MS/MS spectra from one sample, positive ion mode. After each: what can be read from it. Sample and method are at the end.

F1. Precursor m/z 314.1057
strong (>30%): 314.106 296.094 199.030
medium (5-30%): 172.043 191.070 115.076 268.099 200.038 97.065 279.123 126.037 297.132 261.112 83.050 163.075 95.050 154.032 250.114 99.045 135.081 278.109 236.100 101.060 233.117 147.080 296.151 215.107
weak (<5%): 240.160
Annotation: C14H20NO5S+; most likely C14H19NO5S as [M+H]+. No structure assigned. Confidence 0.81. tR 4.2 min.
Peak formulas, by exact mass: 314.106 C14H20NO5S+ precursor; 296.094 C14H18NO4S+ loss of H2O; 233.117 C14H17O3+ loss of H3NO2S; 215.107 C14H15O2+ loss of H5NO3S; 200.038 C8H10NO3S+; 199.030 C8H9NO3S+•; 191.070 C11H11O3+; 172.043 C7H10NO2S+; 163.075 C10H11O2+; 154.032 C7H8NOS+; 147.080 C10H11O+; 126.037 C6H8NS+; 115.076 C6H11O2+; 101.060 C5H9O2+; 99.045 C5H7O2+; 97.065 C6H9O+; 95.050 C6H7O+; 83.050 C5H7O+

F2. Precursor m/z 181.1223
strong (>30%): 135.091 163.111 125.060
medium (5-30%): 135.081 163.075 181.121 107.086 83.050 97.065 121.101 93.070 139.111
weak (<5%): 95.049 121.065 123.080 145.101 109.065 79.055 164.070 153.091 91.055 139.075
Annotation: Ion formula probably C11H17O2+. The call may need more than this one scan. tR 4.2 min.

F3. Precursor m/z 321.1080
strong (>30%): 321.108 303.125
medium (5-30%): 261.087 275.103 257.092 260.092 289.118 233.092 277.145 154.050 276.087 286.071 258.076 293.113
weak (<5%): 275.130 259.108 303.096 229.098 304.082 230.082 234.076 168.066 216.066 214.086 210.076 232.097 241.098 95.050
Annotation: Ion formula C15H17N2O6+; adduct and structure open. Confidence 0.98. tR 4.3 min.
Peak formulas, by exact mass: 321.108 C15H17N2O6+ precursor; 304.082 C15H14NO6+ loss of NH3; 293.113 C14H17N2O5+ loss of CO; 286.071 C15H12NO5+ loss of H2O + NH3; 276.087 C14H14NO5+ loss of CH3NO; 275.103 C14H15N2O4+ loss of CH2O2; 261.087 C13H13N2O4+ loss of C2H4O2; 260.092 C14H14NO4+ loss of CH3NO2; 259.108 C14H15N2O3+ loss of CH2O3; 258.076 C14H12NO4+ loss of CH5NO2; 257.092 C14H13N2O3+ loss of CH2O2 + H2O; 241.098 C14H13N2O2+ loss of CH4O4; 234.076 C12H12NO4+ loss of C3H5NO2; 233.092 C12H13N2O3+ loss of C3H4O3; 232.097 C13H14NO3+ loss of C2H3NO3; 230.082 C13H12NO3+ loss of C2H5NO3; 216.066 C12H10NO3+; 214.086 C13H12NO2+; 210.076 C10H12NO4+; 168.066 C8H10NO3+; 154.050 C7H8NO3+; 95.050 C6H7O+

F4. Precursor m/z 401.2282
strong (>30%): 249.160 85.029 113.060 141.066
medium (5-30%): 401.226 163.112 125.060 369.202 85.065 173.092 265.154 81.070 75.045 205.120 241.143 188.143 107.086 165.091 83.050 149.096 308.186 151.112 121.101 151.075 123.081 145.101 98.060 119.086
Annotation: Losses from the precursor: CH4O to 369.202. Small ions: 173.092 C7H13N2O3+, 163.112 C11H15O+, 151.112 C10H15O+, 151.075 C9H11O2+, 141.066 C6H9N2O2+, 125.060 C7H9O2+, 119.086 C9H11+, 113.060 C6H9O2+, 107.086 C8H11+, 98.060 C5H8NO+. tR 4.3 min.

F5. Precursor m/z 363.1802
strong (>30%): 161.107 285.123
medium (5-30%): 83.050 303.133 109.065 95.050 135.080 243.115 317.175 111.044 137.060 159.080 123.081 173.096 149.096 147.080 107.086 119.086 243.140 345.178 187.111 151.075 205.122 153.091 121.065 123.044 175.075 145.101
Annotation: C20H27O6+; most likely C20H26O6 as [M+H]+. No structure assigned. tR 4.3 min.

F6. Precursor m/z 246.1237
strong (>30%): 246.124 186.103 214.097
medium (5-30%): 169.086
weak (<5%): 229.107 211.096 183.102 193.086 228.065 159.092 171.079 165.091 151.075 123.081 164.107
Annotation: C13H16N3O2+; most likely C13H15N3O2 as [M+H]+. No structure assigned. Confidence 0.81. tR 4.3 min.
Peak formulas, by exact mass: 246.124 C13H16N3O2+ precursor; 214.097 C12H12N3O+ loss of CH4O; 186.103 C11H12N3+ loss of C2H4O2

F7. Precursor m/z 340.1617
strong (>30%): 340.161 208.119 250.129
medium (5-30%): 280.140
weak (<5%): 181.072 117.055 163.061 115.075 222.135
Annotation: Losses from the precursor: C2H4O2 to 280.140, C5H8O4 to 208.119. Small ions: 117.055 C5H9O3+. tR 4.3 min.

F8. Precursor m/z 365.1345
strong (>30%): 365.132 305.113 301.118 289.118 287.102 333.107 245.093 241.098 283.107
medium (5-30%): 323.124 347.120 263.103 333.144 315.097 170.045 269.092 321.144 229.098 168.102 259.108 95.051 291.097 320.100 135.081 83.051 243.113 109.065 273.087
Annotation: C17H21N2O7+; most likely C17H20N2O7 as [M+H]+. No structure assigned. This scan alone may not settle the call. Confidence 0.81. tR 4.3 min.
Peak formulas, by exact mass: 365.132 C17H21N2O7+ precursor; 323.124 C15H19N2O6+ loss of C2H2O; 321.144 C16H21N2O5+ loss of CO2; 315.097 C16H15N2O5+ loss of CH6O2; 305.113 C15H17N2O5+ loss of C2H4O2; 301.118 C16H17N2O4+ loss of CH2O2 + H2O; 291.097 C14H15N2O5+ loss of C3H6O2; 289.118 C15H17N2O4+ loss of C2H4O3; 287.102 C15H15N2O4+ loss of C2H6O3; 283.107 C16H15N2O3+ loss of CH6O4; 273.087 C14H13N2O4+ loss of C3H8O3; 269.092 C15H13N2O3+ loss of C2H8O4; 263.103 C13H15N2O4+; 259.108 C14H15N2O3+; 245.093 C13H13N2O3+; 243.113 C14H15N2O2+; 241.098 C14H13N2O2+; 229.098 C13H13N2O2+; 170.045 C7H8NO4+; 168.102 C9H14NO2+; 109.065 C7H9O+

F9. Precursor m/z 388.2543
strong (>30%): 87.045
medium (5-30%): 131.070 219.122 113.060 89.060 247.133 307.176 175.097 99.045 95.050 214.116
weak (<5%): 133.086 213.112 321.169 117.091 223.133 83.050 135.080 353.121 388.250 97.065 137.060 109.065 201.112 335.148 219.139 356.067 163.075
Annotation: [M+NH4]+ of C16H34O9; best candidate, uncertain: Octaethylene glycol, OCCOCCOCCOCCOCCOCCOCCOCCO. Likely class: Organooxygen compounds. Confidence 0.64. tR 4.3 min.
Ranked candidates for C16H34O9 [M+NH4]+: Octaethylene glycol, OCCOCCOCCOCCOCCOCCOCCOCCO 64%; something else 36%
Peak formulas, by exact mass: 388.250 C16H38NO9+ precursor; 307.176 C14H27O7+ loss of C2H11NO2; 175.097 C8H15O4+; 131.070 C6H11O3+; 113.060 C6H9O2+; 99.045 C5H7O2+; 95.050 C6H7O+; 89.060 C4H9O2+; 87.045 C4H7O2+

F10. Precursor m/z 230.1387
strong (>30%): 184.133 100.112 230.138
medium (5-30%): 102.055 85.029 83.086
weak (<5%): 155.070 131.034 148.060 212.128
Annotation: [M+H]+ of C11H19NO4; best candidate, uncertain: 2-(cyclohexylamino)pentanedioic acid, O=C(O)CCC(NC1CCCCC1)C(=O)O. Confidence 0.61. tR 4.3 min.
Ranked candidates for C11H19NO4 [M+H]+: 2-(cyclohexylamino)pentanedioic acid, O=C(O)CCC(NC1CCCCC1)C(=O)O 61%; something else 39%
Peak formulas, by exact mass: 230.138 C11H20NO4+ precursor; 184.133 C10H18NO2+ loss of CH2O2; 102.055 C4H8NO2+; 100.112 C6H14N+; 85.029 C4H5O2+; 83.086 C6H11+

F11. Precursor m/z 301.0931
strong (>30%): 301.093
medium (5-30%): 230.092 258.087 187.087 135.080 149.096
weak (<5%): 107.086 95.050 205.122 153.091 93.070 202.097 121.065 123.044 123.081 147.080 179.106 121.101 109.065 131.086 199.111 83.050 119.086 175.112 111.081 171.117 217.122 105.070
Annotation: Ion formula probably C14H13N4O4+. Confidence 0.56. tR 4.4 min.
Peak formulas, by exact mass: 301.093 C14H13N4O4+ precursor; 258.087 C13H12N3O3+ loss of HNCO; 230.092 C12H12N3O2+ loss of C2HNO2; 202.097 C11H12N3O+ loss of C3HNO3; 187.087 C11H11N2O+; 147.080 C10H11O+; 131.086 C10H11+; 123.044 C7H7O2+; 121.065 C8H9O+; 109.065 C7H9O+; 105.070 C8H9+; 95.050 C6H7O+; 93.070 C7H9+; 83.050 C5H7O+

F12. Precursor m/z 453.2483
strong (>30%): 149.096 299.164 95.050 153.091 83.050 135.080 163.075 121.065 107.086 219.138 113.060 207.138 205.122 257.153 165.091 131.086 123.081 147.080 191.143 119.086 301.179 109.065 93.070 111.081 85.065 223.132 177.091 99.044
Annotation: Ion formula probably C24H37O8+. Confidence 0.82. tR 4.4 min.
Peak formulas, by exact mass: 301.179 C19H25O3+; 257.153 C17H21O2+; 219.138 C14H19O2+; 207.138 C13H19O2+; 205.122 C13H17O2+; 191.143 C13H19O+; 177.091 C11H13O2+; 165.091 C10H13O2+; 163.075 C10H11O2+; 153.091 C9H13O2+; 147.080 C10H11O+; 131.086 C10H11+; 121.065 C8H9O+; 119.086 C9H11+; 113.060 C6H9O2+; 111.081 C7H11O+; 109.065 C7H9O+; 107.086 C8H11+; 99.044 C5H7O2+; 95.050 C6H7O+; 93.070 C7H9+; 85.065 C5H9O+; 83.050 C5H7O+

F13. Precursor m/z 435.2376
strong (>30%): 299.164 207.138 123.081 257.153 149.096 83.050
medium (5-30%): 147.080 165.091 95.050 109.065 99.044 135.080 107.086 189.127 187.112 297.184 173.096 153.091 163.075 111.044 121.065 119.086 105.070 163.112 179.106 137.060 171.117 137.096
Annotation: Ion formula probably C24H35O7+. Confidence 0.89. tR 4.4 min.
Peak formulas, by exact mass: 299.164 C19H23O3+; 297.184 C20H25O2+; 257.153 C17H21O2+; 207.138 C13H19O2+; 189.127 C13H17O+; 187.112 C13H15O+; 179.106 C11H15O2+; 173.096 C12H13O+; 171.117 C13H15+; 165.091 C10H13O2+; 163.112 C11H15O+; 163.075 C10H11O2+; 153.091 C9H13O2+; 147.080 C10H11O+; 137.096 C9H13O+; 137.060 C8H9O2+; 121.065 C8H9O+; 119.086 C9H11+; 111.044 C6H7O2+; 109.065 C7H9O+; 107.086 C8H11+; 105.070 C8H9+; 99.044 C5H7O2+; 95.050 C6H7O+; 83.050 C5H7O+

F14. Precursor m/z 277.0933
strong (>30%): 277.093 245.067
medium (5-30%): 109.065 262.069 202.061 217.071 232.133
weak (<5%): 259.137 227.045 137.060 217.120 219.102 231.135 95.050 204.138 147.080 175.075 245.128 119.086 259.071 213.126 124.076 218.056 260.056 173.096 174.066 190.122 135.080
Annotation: C12H13N4O4+; most likely C12H12N4O4 as [M+H]+. No structure assigned. Confidence 0.74. tR 4.4 min.
Peak formulas, by exact mass: 277.093 C12H13N4O4+ precursor; 245.067 C11H9N4O3+ loss of CH4O; 217.071 C10H9N4O2+ loss of C2H4O2; 202.061 C10H8N3O2+ loss of C2H5NO2; 109.065 C7H9O+

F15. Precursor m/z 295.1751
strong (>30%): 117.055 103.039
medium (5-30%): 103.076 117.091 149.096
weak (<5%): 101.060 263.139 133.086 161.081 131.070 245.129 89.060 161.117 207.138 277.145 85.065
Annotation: C13H27O7+; most likely C13H26O7 as [M+H]+. No structure assigned. Confidence 0.87. tR 4.4 min.
Peak formulas, by exact mass: 161.081 C7H13O4+; 117.091 C6H13O2+; 117.055 C5H9O3+; 103.076 C5H11O2+; 103.039 C4H7O3+; 101.060 C5H9O2+

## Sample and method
Species named by the depositors: Bacillariophyta
Mass spectrometer: Q Exactive
Preparation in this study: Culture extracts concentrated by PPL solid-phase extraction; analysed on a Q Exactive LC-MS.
Study design: The design appears to include several culture groups (coded 1, 2 and C) with blanks and a pooled QC.
Extract: PPL solid-phase extraction
Dataset: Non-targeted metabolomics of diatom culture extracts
